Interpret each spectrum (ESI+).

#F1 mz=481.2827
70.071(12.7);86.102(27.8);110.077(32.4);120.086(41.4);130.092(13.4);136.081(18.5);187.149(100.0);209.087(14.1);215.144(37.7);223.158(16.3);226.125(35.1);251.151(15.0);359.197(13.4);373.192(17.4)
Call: Ion formula probably C27H37N4O4+. This ion alone may not settle the call. Eluted at 3.6 min.
Peak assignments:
- 187.149 C14H19+
- 215.144 C15H19O+
- 226.125 C15H16NO+
- 251.151 C12H19N4O2+
- 359.197 C20H27N2O4+

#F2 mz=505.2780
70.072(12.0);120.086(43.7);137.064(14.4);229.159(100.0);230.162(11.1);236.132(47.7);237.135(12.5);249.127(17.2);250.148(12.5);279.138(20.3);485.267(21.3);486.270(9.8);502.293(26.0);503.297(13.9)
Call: Formula candidates: C24H45N2O5S2+ 0.10. Eluted at 3.7 min.

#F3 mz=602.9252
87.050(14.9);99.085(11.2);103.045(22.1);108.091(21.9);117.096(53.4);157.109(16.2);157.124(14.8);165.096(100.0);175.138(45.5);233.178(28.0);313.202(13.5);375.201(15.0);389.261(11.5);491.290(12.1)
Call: Unknown. Eluted at 7.8 min.

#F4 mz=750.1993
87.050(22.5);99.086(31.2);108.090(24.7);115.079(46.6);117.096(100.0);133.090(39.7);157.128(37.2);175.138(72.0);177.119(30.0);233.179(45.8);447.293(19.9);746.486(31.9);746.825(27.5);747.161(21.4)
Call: Unknown. Eluted at 9.6 min.

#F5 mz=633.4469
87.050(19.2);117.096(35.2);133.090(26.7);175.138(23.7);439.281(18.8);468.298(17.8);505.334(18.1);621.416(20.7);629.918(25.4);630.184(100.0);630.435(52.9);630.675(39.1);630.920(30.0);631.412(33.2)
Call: Unassigned. Eluted at 10.9 min.

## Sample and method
Sample origin: Mus musculus
Acquired on: impact
Preparation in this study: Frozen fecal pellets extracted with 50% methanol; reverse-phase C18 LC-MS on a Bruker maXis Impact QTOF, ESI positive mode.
Sample: method: LC-MS C18 positive ESI, maXis Impact; time: day 7 post-infection; treatment: Trypanosoma cruzi infection (CL+Luc); latitude and longitude as deposited: 32.84 N, 117.26 W; material: feces; infection phase: post; extract: 50% methanol; health: Chagas disease (infected)
Keywords: Chagas, fecal, Trypanosoma cruzi
MassIVE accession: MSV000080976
